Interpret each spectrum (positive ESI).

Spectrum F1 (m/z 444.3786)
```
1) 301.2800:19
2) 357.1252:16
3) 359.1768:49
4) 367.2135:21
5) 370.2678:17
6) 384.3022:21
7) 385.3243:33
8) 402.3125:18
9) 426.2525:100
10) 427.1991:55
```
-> Tentative composition C24H50N3O4+. A better scan would help confirm this. Some main peaks are unassigned, so the spectrum may be mixed. Eluted at 9.7 min.

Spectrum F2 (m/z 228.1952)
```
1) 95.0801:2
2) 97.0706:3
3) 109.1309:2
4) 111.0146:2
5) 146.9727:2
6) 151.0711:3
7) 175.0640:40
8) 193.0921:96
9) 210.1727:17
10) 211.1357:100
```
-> Tentative composition C13H26NO2+. Some main peaks are unassigned, so the spectrum may be mixed. Eluted at 9.8 min.

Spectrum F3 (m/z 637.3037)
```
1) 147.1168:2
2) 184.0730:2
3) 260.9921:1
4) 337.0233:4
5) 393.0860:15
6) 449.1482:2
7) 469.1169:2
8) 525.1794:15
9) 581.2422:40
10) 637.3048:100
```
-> Neutral losses: C4H8 to 581.2422. Candidate ion formulas, none certain: C29H49O15+ (97% of fragment height). Top candidate: [M+H]+ of C29H48O15. Assuming C29H49O15+: fragments: 581.2422 C25H41O15+, 525.1794 C21H33O15+, 469.1169 C17H25O15+, 449.1482 C15H29O15+, 393.0860 C11H21O15+, 337.0233 C7H13O15+, 147.1168 C11H15+. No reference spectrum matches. Eluted at 9.8 min.

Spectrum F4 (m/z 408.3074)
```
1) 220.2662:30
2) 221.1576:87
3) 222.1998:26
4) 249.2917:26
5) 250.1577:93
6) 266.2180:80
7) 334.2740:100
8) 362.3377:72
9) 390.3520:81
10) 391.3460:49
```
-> Tentative composition C22H43NNaO4+. Another ion of the same compound would help confirm this. Some main peaks are unassigned, so the spectrum may be mixed. Eluted at 9.9 min.

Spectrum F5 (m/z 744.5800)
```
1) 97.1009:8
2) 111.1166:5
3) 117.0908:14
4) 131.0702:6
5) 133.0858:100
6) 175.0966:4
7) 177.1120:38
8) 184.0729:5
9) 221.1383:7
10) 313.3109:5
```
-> Tentatively CCCCCCCCCCCCCCCCOCCOCCOCCOCCOCCOCCOCCOCCOCCOCCOCCO or a related isomer (C38H78O12, [M+NH4]+). Class: Organooxygen compounds. (p = 0.62). Eluted at 9.9 min.
Candidates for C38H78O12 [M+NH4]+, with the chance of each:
  CCCCCCCCCCCCCCCCOCCOCCOCCOCCOCCOCCOCCOCCOCCOCCOCCO 0.62
  not listed 0.38
Peak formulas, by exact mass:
  313.3109 = C20H41O2+
  221.1383 = C10H21O5+
  177.1120 = C8H17O4+
  175.0966 = C8H15O4+
  133.0858 = C6H13O3+
  131.0702 = C6H11O3+
  117.0908 = C6H13O2+
  111.1166 = C8H15+
  97.1009 = C7H13+

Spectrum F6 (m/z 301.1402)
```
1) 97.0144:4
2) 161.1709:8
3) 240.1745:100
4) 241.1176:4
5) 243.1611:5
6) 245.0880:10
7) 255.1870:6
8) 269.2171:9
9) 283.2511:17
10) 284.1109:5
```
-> Tentative composition C16H22NaO4+. A better scan would help confirm this. Eluted at 9.9 min.

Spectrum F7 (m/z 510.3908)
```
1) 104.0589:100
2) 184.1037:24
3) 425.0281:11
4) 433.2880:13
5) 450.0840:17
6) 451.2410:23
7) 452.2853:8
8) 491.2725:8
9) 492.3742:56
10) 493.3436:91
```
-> Composition C26H57NO6P+; not identified further. A better scan would help confirm this. Eluted at 10.0 min.

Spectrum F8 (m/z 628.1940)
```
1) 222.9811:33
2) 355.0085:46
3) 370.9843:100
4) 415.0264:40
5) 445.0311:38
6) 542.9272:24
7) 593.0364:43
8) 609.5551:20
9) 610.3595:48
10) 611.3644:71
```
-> Likely siloxane background ion. A better scan would help confirm this. (p = 0.93). Eluted at 10.2 min.

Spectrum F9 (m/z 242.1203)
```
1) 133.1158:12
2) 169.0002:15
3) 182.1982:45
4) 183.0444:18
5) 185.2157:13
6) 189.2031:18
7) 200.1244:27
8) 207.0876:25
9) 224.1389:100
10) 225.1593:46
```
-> Tentative composition C12H20NO2S+. A better scan would help confirm this. Some main peaks are unassigned, so the spectrum may be mixed. Eluted at 10.2 min.

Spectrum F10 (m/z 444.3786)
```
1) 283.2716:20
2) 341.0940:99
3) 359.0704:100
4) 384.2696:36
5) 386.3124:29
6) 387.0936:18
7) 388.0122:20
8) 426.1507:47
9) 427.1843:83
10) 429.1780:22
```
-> Likely siloxane background ion. A better scan would help confirm this. (p = 0.93). Eluted at 10.3 min.

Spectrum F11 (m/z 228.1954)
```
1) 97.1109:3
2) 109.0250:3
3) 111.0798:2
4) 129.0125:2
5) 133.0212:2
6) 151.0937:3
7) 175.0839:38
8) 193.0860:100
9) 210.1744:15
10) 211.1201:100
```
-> Tentative composition C13H26NO2+. A better scan would help confirm this. Some main peaks are unassigned, so the spectrum may be mixed. Eluted at 10.3 min.

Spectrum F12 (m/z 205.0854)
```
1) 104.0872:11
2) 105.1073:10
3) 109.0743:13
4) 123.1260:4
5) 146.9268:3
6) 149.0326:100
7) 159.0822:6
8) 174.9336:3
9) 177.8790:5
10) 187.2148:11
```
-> Tentative composition C12H13O3+. A better scan would help confirm this. Some main peaks are unassigned, so the spectrum may be mixed. Eluted at 10.4 min.

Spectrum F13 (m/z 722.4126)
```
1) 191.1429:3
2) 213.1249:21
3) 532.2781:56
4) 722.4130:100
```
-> [M+Na]+ of C42H57N3O6; best candidate, uncertain: Antioxidant TH-1790, Cc1cc(C(C)(C)C)c(O)c(C)c1Cn1c(=O)n(Cc2c(C)cc(C(C)(C)C)c(O)c2C)c(=O)n(Cc2c(C)cc(C(C)(C)C)c(O)c2C)c1=O. Class: Benzene and substituted derivatives. (p = 0.57). Eluted at 10.5 min.
Candidates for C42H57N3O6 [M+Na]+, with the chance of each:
  Antioxidant TH-1790, Cc1cc(C(C)(C)C)c(O)c(C)c1Cn1c(=O)n(Cc2c(C)cc(C(C)(C)C)c(O)c2C)c(=O)n(Cc2c(C)cc(C(C)(C)C)c(O)c2C)c1=O 0.57
  CCc1cc(Cn2c(=O)n(Cc3cc(CC)c(O)c(C(C)(C)C)c3)c(=O)n(Cc3cc(CC)c(O)c(C(C)(C)C)c3)c2=O)cc(C(C)(C)C)c1O 0.04
  CC(C)c1cc(Cn2c(=O)n(Cc3cc(C(C)C)c(O)c(C(C)C)c3)c(=O)n(Cc3cc(C(C)C)c(O)c(C(C)C)c3)c2=O)cc(C(C)C)c1O 0.04
  not listed 0.35
Peak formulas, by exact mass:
  722.4130 = C42H57N3NaO6+ (precursor)
  213.1249 = C13H18NaO+
  191.1429 = C13H19O+

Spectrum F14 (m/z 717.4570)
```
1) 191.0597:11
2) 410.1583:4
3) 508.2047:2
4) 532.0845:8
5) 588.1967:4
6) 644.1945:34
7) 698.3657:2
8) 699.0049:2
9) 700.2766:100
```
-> Tentative composition C42H61N4O6+. A better scan would help confirm this. Some main peaks are unassigned, so the spectrum may be mixed. Eluted at 10.6 min.

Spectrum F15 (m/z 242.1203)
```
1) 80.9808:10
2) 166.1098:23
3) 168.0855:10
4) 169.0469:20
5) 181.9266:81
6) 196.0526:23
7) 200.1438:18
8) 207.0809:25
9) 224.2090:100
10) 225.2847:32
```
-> Tentative composition C12H20NO2S+. A better scan would help confirm this. Some main peaks are unassigned, so the spectrum may be mixed. Eluted at 10.6 min.

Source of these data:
Source: Homo sapiens
Instrument: LTQ Velos ETD
This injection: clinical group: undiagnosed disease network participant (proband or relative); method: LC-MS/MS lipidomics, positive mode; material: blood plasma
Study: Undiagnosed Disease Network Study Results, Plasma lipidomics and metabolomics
